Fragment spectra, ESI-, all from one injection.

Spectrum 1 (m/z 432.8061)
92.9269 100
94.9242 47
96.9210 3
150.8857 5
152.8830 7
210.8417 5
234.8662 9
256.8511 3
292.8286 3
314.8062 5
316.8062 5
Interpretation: Likely inorganic or metal-containing ion. Estimated probability 0.80.

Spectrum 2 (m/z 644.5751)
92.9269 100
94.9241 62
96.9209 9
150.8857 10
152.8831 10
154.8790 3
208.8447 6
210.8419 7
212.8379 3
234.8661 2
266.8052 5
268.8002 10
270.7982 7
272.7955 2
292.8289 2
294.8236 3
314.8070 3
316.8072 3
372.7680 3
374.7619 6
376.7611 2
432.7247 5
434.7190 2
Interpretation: Likely inorganic or metal-containing ion. Estimated probability 0.80.

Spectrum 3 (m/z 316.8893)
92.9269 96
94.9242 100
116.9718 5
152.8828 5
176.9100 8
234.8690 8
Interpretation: Likely inorganic or metal-containing ion. Estimated probability 0.80.

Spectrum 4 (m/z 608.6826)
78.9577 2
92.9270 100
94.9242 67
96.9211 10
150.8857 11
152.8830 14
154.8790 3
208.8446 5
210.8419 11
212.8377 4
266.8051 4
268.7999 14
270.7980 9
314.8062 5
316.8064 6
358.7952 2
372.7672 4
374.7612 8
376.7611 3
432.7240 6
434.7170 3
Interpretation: Likely inorganic or metal-containing ion. Estimated probability 0.80.

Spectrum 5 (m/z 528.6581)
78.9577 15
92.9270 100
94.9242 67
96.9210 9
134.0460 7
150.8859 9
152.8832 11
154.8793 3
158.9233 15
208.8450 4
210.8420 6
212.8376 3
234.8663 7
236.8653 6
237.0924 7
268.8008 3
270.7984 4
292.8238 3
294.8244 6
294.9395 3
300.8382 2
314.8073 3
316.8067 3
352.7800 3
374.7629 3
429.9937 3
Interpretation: Likely inorganic or metal-containing ion. Estimated probability 0.65.

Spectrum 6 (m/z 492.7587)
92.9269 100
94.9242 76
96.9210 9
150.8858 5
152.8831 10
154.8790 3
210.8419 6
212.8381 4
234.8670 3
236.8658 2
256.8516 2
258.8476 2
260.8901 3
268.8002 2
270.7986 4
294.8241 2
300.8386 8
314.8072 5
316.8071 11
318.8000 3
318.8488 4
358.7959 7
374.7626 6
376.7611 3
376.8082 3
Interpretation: Likely inorganic or metal-containing ion. Estimated probability 0.65.

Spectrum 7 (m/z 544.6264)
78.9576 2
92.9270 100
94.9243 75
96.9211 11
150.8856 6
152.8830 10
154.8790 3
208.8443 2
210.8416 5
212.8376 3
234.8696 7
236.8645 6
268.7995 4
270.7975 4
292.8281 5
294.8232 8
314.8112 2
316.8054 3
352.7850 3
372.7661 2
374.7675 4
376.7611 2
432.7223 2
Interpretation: Likely inorganic or metal-containing ion. Estimated probability 0.80.

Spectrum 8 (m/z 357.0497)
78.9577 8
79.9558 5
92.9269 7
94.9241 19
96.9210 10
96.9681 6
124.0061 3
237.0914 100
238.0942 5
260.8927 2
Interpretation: Likely inorganic or metal-containing ion. Estimated probability 0.80.

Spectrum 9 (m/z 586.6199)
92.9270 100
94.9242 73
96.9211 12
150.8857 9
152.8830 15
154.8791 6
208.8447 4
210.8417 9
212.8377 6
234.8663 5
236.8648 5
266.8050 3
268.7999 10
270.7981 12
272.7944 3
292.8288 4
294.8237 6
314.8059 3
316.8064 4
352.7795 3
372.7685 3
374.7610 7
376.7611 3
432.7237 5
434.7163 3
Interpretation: Likely inorganic or metal-containing ion. Estimated probability 0.65.

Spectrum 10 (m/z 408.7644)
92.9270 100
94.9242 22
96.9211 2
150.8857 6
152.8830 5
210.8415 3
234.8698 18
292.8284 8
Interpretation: Likely inorganic or metal-containing ion. Estimated probability 0.80.

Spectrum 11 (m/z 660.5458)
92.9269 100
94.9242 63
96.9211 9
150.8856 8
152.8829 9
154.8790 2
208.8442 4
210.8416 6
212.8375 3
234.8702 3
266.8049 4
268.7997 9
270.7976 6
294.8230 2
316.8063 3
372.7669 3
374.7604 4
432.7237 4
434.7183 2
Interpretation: Likely inorganic or metal-containing ion. Estimated probability 0.80.

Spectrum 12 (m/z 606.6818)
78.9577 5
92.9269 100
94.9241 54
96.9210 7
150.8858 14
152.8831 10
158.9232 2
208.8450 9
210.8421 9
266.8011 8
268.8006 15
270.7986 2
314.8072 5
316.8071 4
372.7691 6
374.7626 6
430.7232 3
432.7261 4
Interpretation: Likely inorganic or metal-containing ion. Estimated probability 0.80.

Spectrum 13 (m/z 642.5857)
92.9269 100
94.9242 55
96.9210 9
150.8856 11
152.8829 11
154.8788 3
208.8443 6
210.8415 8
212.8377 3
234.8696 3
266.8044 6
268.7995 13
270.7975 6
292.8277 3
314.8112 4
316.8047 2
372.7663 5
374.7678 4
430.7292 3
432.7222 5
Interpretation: Likely inorganic or metal-containing ion. Estimated probability 0.80.

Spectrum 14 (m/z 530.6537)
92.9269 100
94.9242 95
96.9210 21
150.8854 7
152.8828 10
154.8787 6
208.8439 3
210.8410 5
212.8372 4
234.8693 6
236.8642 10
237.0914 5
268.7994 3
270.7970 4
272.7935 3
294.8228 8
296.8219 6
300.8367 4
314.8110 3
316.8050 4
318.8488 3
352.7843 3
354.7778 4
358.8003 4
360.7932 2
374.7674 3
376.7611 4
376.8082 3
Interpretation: Likely inorganic or metal-containing ion. Estimated probability 0.80.

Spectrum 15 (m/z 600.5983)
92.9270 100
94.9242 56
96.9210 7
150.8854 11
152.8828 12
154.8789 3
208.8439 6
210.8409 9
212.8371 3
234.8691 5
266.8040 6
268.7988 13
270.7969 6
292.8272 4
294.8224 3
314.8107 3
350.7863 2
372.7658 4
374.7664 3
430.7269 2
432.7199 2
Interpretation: Likely inorganic or metal-containing ion. Estimated probability 0.65.

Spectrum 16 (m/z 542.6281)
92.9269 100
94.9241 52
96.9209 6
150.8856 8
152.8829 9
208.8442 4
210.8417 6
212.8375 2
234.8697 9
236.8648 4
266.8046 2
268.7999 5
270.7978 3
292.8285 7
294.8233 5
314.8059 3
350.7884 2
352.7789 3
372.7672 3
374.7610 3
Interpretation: Likely inorganic or metal-containing ion. Estimated probability 0.65.

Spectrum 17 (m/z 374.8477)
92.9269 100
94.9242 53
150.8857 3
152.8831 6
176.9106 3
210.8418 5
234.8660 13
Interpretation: Likely inorganic or metal-containing ion. Estimated probability 0.80.

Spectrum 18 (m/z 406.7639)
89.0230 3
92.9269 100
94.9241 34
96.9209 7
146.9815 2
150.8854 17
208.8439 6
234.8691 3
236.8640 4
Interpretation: Likely inorganic or metal-containing ion. Estimated probability 0.80.

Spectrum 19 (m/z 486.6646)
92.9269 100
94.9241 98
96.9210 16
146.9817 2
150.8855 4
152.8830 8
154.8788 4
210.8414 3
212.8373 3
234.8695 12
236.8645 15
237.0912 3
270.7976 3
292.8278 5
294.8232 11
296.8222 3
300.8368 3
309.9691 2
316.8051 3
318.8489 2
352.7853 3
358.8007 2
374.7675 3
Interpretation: Likely inorganic or metal-containing ion. Estimated probability 0.80.

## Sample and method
Organism listed for the study: Rattus norvegicus
Acquired on: Thermo Q Exactive HF-X Orbitrap
Method: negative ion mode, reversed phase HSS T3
This injection: material: Rat H9C2 cell line; chromatography: Reversed phase; ACQUITY UPLC HSS T3 (100 x 2.1mm,1.8um)
Title: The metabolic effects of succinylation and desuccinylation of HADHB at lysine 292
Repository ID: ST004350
